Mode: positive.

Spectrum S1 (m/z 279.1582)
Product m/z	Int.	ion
95.085	14	C7H11+
109.101	9	C8H13+
123.117	8	C9H15+
137.132	8	C10H17+
149.023	100	C8H5O3+
209.153	3
261.220	3
Call: Ion C16H23O4+, likely [M+H]+ of C16H22O4; structure open. Retention time: 7.0 min.
Candidates for C16H22O4 [M+H]+, with the chance of each: 0.30 Dibutyl phthalate, CCCCOC(=O)c1ccccc1C(=O)OCCCC | 0.10 Diisobutyl phthalate, CC(C)COC(=O)c1ccccc1C(=O)OCC(C)C | 0.04 MEHP, CCCCC(CC)COC(=O)c1ccccc1C(=O)O | 0.56 none of these

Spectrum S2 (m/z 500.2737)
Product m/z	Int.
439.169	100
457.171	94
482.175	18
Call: The ion is C23H44NNaO7P+. This scan alone may not settle the call. Much of the strong signal is not assigned to this ion. Retention time: 7.0 min.

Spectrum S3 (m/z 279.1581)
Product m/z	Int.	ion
95.085	13	C7H11+
109.101	7	C8H13+
123.116	7	C9H15+
137.133	7	C10H17+
149.023	100	C8H5O3+
173.132	4
209.153	3
Call: [M+H]+ of C16H22O4; a weak lead is Dibutyl phthalate, CCCCOC(=O)c1ccccc1C(=O)OCCCC or something close to it. Retention time: 7.2 min.
Candidates for C16H22O4 [M+H]+, with the chance of each: 0.50 Dibutyl phthalate, CCCCOC(=O)c1ccccc1C(=O)OCCCC | 0.07 Diisobutyl phthalate, CC(C)COC(=O)c1ccccc1C(=O)OCC(C)C | 0.05 MEHP, CCCCC(CC)COC(=O)c1ccccc1C(=O)O | 0.38 none of these

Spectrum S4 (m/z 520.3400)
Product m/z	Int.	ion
104.107	32	C5H14NO+
146.982	10
184.073	100	C5H15NO4P+
314.277	4
315.280	4
460.252	3
461.254	5
502.329	6	C26H49NO6P+ (H2O lost)
520.339	10	C26H51NO7P+ precursor
Call: Tentatively the lipid LPC 18:2 (C26H50NO7P, [M+H]+). Retention time: 7.2 min.

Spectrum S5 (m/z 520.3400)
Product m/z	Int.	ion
184.034	44
460.259	11	C23H41O7P+•
461.245	26
502.327	100	C26H49NO6P+ (H2O lost)
Call: Tentatively the lipid LPC 18:2 (C26H50NO7P, [M+H]+). This scan alone may not settle the call. Retention time: 7.2 min.

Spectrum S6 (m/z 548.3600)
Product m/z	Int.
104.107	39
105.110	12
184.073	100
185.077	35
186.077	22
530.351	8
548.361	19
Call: Tentatively the lipid LPC 20:3 (C28H52NO7P, [M+H]+). What was isolated is the M+2 isotope of that ion. Retention time: 7.2 min.

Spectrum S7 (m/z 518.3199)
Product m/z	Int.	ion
104.107	8	C5H14NO+
146.982	90	C2H5NaO4P+
313.273	60	C19H37O3+
335.255	3
459.247	100	C21H41NaO7P+ (C3H9N lost)
518.321	21	C24H50NNaO7P+ precursor
Call: Tentatively the lipid LPC 16:0 (C24H50NO7P, [M+Na]+). Retention time: 7.3 min.

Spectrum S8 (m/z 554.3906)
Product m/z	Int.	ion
95.883	17
104.107	89	C5H14NO+
124.917	17
125.000	22	C2H6O4P+
132.097	21
163.015	32	C5H8O4P+
182.915	16
184.073	100	C5H15NO4P+
220.991	17
341.681	16
353.292	15	C17H42N2O3P+
429.385	16
437.476	20
478.325	23
495.282	61
496.339	74	C24H51NO7P+ (C2H6N2 lost)
Call: Tentative composition C26H57N3O7P+. This scan alone may not settle the call. Retention time: 7.4 min.

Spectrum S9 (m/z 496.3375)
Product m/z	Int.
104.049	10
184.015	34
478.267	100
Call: Tentative composition C24H51NO7P+. This scan alone may not settle the call. Much of the strong signal is not assigned to this ion. Retention time: 7.4 min.

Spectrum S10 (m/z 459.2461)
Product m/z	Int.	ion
146.982	32	C2H5NaO4P+
176.992	1
313.273	25	C19H37O3+
415.222	4
459.248	100	C21H41NaO7P+ precursor
Call: [M+Na]+ of C21H41O7P; a weak lead is C=COP(=O)(O)OCC(O)COC(=O)CCCCCCCCCCCCCCC or something close to it. Likely class: Glycerophospholipids. Retention time: 7.5 min.
Candidates for C21H41O7P [M+Na]+, with the chance of each: 0.25 C=COP(=O)(O)OCC(O)COC(=O)CCCCCCCCCCCCCCC | 0.10 CCCCCCCCCCCCCCCC(=O)OCC(O)COP1(=O)OCCO1 (in silico) | 0.65 none of these

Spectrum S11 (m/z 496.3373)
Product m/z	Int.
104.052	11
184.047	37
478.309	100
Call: The ion is C24H51NO7P+. This scan alone may not settle the call. Retention time: 7.6 min.

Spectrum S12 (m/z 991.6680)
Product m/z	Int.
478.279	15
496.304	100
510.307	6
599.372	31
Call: The ion is C48H101N2O14P2+. This scan alone may not settle the call. Retention time: 7.6 min.

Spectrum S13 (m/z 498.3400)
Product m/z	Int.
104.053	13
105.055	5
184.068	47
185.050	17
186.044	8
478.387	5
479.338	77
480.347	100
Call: Tentative composition C27H48NO7+. This scan alone may not settle the call. Much of the strong signal is not assigned to this ion. Retention time: 7.6 min.

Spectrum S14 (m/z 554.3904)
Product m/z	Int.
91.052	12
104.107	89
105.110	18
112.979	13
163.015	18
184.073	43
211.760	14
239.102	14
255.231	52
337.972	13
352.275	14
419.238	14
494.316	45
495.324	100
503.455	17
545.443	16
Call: Tentative composition C26H57N3O7P+. This scan alone may not settle the call. Retention time: 7.6 min.

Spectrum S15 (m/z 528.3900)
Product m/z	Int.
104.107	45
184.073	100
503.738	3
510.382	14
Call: Losses from the precursor: H2O to 510.382. Low-mass fragments fit 104.107 C5H14NO+. Often a marker: 104.107 (choline); isomers are possible. No confident formula. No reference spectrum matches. Retention time: 7.6 min.

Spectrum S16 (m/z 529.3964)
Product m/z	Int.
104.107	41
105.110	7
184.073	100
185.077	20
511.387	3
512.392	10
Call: Low-mass fragments fit 104.107 C5H14NO+. Often a marker: 104.107 (choline); isomers are possible. Tentative formulas, best first: C25H58N2O7P+ (87% of fragment height). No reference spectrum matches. Retention time: 7.7 min.

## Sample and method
Organism: Homo sapiens
Instrument: LTQ Velos ETD
Study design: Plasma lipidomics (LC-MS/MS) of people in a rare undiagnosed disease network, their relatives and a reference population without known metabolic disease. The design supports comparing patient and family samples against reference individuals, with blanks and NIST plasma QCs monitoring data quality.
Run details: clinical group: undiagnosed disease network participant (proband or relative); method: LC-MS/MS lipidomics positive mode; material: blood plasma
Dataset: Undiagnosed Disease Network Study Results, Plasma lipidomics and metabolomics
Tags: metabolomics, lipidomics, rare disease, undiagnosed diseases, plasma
